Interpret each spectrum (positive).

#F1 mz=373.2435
Big peaks (> 40 %): 86.096 [C5H12N+]; 132.102 [C6H14NO2+]
Mid-size peaks (10–40 %): 196.144 [C10H18N3O+]; 84.044 [C4H6NO+]; 355.233 [C17H31N4O4+ loss of H2O]; 83.060 [C4H7N2+]; 129.066 [C5H9N2O2+]; 197.129 [C10H17N2O2+]; 214.155 [C10H20N3O2+]; 84.081 [C5H10N+]; 242.150 [C11H20N3O3+]
Small peaks (≤ 10 %): 69.070 [C5H9+]; 224.139 [C11H18N3O2+]; 203.138 [C9H19N2O3+]; 143.118 [C7H15N2O+]; 70.065 [C4H8N+]; 171.113 [C8H15N2O2+]; 189.123 [C8H17N2O3+]
What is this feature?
[M+H]+ of C17H32N4O5; a weak lead is Gln-Leu-Ile, CCC(C)C(NC(=O)C(CC(C)C)NC(=O)C(N)CCC(N)=O)C(=O)O or something close to it. (p = 0.52). RT = 236 s.
Candidates for C17H32N4O5 [M+H]+, with the chance of each: Gln-Ile-Leu, CCC(C)C(NC(=O)C(N)CCC(N)=O)C(=O)NC(CC(C)C)C(=O)O 8% | Gln-Leu-Ile, CCC(C)C(NC(=O)C(CC(C)C)NC(=O)C(N)CCC(N)=O)C(=O)O 5% | Gln-Leu-Leu, CC(C)CC(NC(=O)C(CC(C)C)NC(=O)C(N)CCC(N)=O)C(=O)O 5% | something else 82%

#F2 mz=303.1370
Big peaks (> 40 %): 303.136 [precursor]; 86.096 [C5H12N+]
Mid-size peaks (10–40 %): 143.118 [C7H15N2O+]; 159.058 [C6H11N2OS+]; 99.055 [C4H7N2O+]; 142.086 [C7H12NO2+]; 103.021 [C4H7OS+]; 88.021 [C3H6NS+]; 69.070 [C5H9+]; 87.100; 72.044 [C3H6NO+]; 132.102 [C6H14NO2+]; 72.081 [C4H10N+]; 132.048 [C5H10NOS+]
Small peaks (≤ 10 %): 171.113 [C8H15N2O2+]; 81.070 [C6H9+]; 84.080 [C5H10N+]; 85.065 [C5H9O+]
Annotation?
Best ion formula, uncertain: C13H23N2O4S+. A better scan would help confirm this. (p = 0.86). RT = 238 s

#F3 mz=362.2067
Big peaks (> 40 %): 70.065 [C4H8N+]; 120.081 [C8H10N+]
Mid-size peaks (10–40 %): 263.138 [C14H19N2O3+ loss of C5H9NO]; 116.071 [C5H10NO2+]; 247.143 [C14H19N2O2+]; 72.081 [C4H10N+]; 362.208 [precursor]; 197.128 [C10H17N2O2+]; 169.134 [C9H17N2O+]
Small peaks (≤ 10 %): 86.096 [C5H12N+]; 100.076 [C5H10NO+]; 201.139 [C13H17N2+]; 230.117 [C14H16NO2+]; 215.139 [C10H19N2O3+]; 103.054; 60.045; 98.060; 166.086
What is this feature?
[M+H]+ of C19H27N3O4; probably Val-Phe-Pro, CC(C)C(N)C(=O)NC(Cc1ccccc1)C(=O)N1CCCC1C(=O)O or a near isomer. Likely class: Carboxylic acids and derivatives. (p = 0.75). RT = 241 s.
Candidates for C19H27N3O4 [M+H]+, with the chance of each: Val-Phe-Pro, CC(C)C(N)C(=O)NC(Cc1ccccc1)C(=O)N1CCCC1C(=O)O 75% | Val-Pro-Phe, CC(C)C(N)C(=O)N1CCCC1C(=O)NC(Cc1ccccc1)C(=O)O 3% | something else 22%

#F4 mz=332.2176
Big peaks (> 40 %): 86.096 [C5H12N+]; 173.128 [C8H17N2O2+]
Mid-size peaks (10–40 %): 201.123 [C9H17N2O3+]; 60.044 [C2H6NO+]
Small peaks (≤ 10 %): 87.055 [C3H7N2O+]; 132.102 [C6H14NO2+]; 219.133 [C9H19N2O4+]; 128.107 [C7H14NO+]; 69.070 [C5H9+]; 182.092; 84.081
What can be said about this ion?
[M+H]+ of C15H29N3O5; a weak lead is Ser-Ile-Leu, CCC(C)C(NC(=O)C(N)CO)C(=O)NC(CC(C)C)C(=O)O or something close to it. (p = 0.51). RT = 242 s.
Candidates for C15H29N3O5 [M+H]+, with the chance of each: Ser-Ile-Ile, CCC(C)C(NC(=O)C(NC(=O)C(N)CO)C(C)CC)C(=O)O 16% | Ser-Ile-Leu, CCC(C)C(NC(=O)C(N)CO)C(=O)NC(CC(C)C)C(=O)O 10% | Ser-Leu-Leu, CC(C)CC(NC(=O)C(CC(C)C)NC(=O)C(N)CO)C(=O)O 4% | Ser-Leu-Ile, CCC(C)C(NC(=O)C(CC(C)C)NC(=O)C(N)CO)C(=O)O 4% | something else 66%

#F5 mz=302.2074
Big peaks (> 40 %): 86.096 [C5H12N+]; 143.118 [C7H15N2O+]
Mid-size peaks (10–40 %): 171.112 [C8H15N2O2+]; 132.102 [C6H14NO2+]; 75.055 [C2H7N2O+]
Small peaks (≤ 10 %): 69.070 [C5H9+]; 256.189; 238.181
Annotation?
[M+H]+ of C14H27N3O4; a weak lead is Gly-Leu-Ile, CCC(C)C(NC(=O)C(CC(C)C)NC(=O)CN)C(=O)O or something close to it. (p = 0.50). RT = 242 s.
Candidates for C14H27N3O4 [M+H]+, with the chance of each: Gly-Ile-Ile, CCC(C)C(NC(=O)C(NC(=O)CN)C(C)CC)C(=O)O 17% | Gly-Leu-Ile, CCC(C)C(NC(=O)C(CC(C)C)NC(=O)CN)C(=O)O 5% | Gly-Ile-Leu, CCC(C)C(NC(=O)CN)C(=O)NC(CC(C)C)C(=O)O 4% | something else 74%

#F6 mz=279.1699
Big peaks (> 40 %): 86.096 [C5H12N+]; 120.081 [C8H10N+]
Mid-size peaks (10–40 %): 166.086 [C9H12NO2+]
Small peaks (≤ 10 %): 279.169 [precursor]; 149.024
Which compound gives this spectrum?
[M+H]+ of C15H22N2O3; a weak lead is H-Leu-Phe-OH, CC(C)CC(N)C(=O)NC(Cc1ccccc1)C(=O)O or something close to it. (p = 0.53). RT = 245 s.
Candidates for C15H22N2O3 [M+H]+, with the chance of each: H-Leu-Phe-OH, CC(C)CC(N)C(=O)NC(Cc1ccccc1)C(=O)O 53% | H-Ile-Phe, CCC(C)C(N)C(=O)NC(Cc1ccccc1)C(=O)O 6% | something else 41%

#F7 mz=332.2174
Big peaks (> 40 %): 173.128 [C8H17N2O2+]; 86.096 [C5H12N+]
Mid-size peaks (10–40 %): 201.123 [C9H17N2O3+]; 60.044 [C2H6NO+]; 87.055 [C3H7N2O+]
Small peaks (≤ 10 %): 128.107 [C7H14NO+]; 132.102 [C6H14NO2+]; 219.134; 149.060; 245.186
What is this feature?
[M+H]+ of C15H29N3O5; a weak lead is Ser-Ile-Leu, CCC(C)C(NC(=O)C(N)CO)C(=O)NC(CC(C)C)C(=O)O or something close to it. Likely class: Carboxylic acids and derivatives. (p = 0.51). RT = 246 s.
Candidates for C15H29N3O5 [M+H]+, with the chance of each: Ser-Ile-Ile, CCC(C)C(NC(=O)C(NC(=O)C(N)CO)C(C)CC)C(=O)O 16% | Ser-Ile-Leu, CCC(C)C(NC(=O)C(N)CO)C(=O)NC(CC(C)C)C(=O)O 10% | Ser-Leu-Leu, CC(C)CC(NC(=O)C(CC(C)C)NC(=O)C(N)CO)C(=O)O 4% | Ser-Leu-Ile, CCC(C)C(NC(=O)C(CC(C)C)NC(=O)C(N)CO)C(=O)O 4% | something else 66%

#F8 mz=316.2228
Big peaks (> 40 %): 86.096 [C5H12N+]; 157.133 [C8H17N2O+]
Mid-size peaks (10–40 %): 185.128 [C9H17N2O2+]
Small peaks (≤ 10 %): 132.102 [C6H14NO2+]; 69.070; 121.101; 245.186; 203.125; 97.101; 139.111; 203.141
What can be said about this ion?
Likely formula C15H29N3O4 ([M+H]+, ion C15H30N3O4+). (p = 0.82). RT = 246 s

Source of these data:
Source: Mus musculus
MS platform: Q Exactive
Preparation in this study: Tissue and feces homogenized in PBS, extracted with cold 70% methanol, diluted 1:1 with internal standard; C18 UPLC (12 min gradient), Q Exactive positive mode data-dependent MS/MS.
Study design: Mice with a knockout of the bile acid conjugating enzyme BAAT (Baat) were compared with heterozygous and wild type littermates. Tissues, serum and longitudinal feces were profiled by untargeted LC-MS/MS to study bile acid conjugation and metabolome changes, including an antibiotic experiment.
Sample: extract: 70% methanol; material: cecum
Data set: BAAT knockout mouse metabolome
